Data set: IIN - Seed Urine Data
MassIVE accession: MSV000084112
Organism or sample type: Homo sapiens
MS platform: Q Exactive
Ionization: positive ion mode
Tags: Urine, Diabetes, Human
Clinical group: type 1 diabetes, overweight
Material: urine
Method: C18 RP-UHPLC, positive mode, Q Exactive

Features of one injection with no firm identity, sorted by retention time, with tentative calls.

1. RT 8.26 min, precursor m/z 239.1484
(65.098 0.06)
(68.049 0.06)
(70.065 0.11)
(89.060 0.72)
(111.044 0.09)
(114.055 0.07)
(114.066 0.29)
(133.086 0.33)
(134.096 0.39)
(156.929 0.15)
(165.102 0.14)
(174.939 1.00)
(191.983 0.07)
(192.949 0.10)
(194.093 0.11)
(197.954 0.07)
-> By mass alone: 134.096 C9H12N+, 133.086 C6H13O3+, 114.066 C4H8N3O+, 114.055 C5H8NO2+, 89.060 C4H9O2+, 70.065 C4H8N+, 68.049 C4H6N+. Often a marker: 133.086 (polyethylene glycol unit), 89.060 (polyethylene glycol unit); isomers are possible.

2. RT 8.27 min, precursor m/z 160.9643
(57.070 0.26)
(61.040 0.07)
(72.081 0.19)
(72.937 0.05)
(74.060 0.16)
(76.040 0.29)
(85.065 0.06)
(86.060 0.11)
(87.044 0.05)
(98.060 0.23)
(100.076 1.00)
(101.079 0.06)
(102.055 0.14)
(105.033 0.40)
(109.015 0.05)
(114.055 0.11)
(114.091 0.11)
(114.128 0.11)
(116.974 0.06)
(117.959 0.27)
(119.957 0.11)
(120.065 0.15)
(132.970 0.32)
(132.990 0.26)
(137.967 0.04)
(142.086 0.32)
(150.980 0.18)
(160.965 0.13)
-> Precursor loses CO to 132.970, HNCO to 117.959.

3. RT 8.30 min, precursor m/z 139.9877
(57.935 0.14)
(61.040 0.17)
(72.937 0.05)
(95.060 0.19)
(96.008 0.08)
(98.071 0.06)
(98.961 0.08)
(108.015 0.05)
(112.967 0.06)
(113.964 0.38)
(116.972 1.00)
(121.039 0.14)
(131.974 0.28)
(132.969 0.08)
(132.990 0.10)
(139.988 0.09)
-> Reads as inorganic or metal-containing ion. Confidence 0.80.

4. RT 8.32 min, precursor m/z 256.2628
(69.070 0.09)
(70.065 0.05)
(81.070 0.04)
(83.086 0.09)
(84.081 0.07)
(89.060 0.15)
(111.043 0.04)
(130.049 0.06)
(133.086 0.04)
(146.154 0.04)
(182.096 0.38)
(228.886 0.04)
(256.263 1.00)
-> Best ion formula, uncertain: C16H34NO+. A better scan would help confirm this.

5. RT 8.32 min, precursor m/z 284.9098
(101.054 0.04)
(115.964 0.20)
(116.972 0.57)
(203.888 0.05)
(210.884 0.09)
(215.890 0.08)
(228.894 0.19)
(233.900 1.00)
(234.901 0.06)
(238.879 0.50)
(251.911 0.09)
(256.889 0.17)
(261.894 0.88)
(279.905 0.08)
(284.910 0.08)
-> Reads as inorganic or metal-containing ion. Confidence 0.80.

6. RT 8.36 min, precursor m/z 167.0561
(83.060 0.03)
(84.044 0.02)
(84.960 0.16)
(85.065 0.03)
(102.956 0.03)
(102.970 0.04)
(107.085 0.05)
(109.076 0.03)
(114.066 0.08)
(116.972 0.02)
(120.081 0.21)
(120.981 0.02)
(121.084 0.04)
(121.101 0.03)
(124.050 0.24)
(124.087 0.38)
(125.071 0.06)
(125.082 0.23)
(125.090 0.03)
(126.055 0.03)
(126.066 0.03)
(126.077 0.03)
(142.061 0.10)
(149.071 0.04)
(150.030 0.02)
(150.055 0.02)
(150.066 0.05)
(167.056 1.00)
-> Ion C6H7N4O2+, likely [M+H]+ of C6H6N4O2; structure open.

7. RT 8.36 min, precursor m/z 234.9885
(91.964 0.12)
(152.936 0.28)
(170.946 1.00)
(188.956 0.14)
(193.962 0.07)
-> Reads as inorganic or metal-containing ion. Confidence 0.80.

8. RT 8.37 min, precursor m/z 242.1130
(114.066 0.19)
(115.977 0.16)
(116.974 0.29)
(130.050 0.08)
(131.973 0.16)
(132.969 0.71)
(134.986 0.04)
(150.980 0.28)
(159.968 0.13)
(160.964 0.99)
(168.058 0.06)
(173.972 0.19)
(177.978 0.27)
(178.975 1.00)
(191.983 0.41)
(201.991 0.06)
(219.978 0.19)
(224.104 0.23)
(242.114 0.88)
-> Reads as inorganic or metal-containing ion. Confidence 0.80.
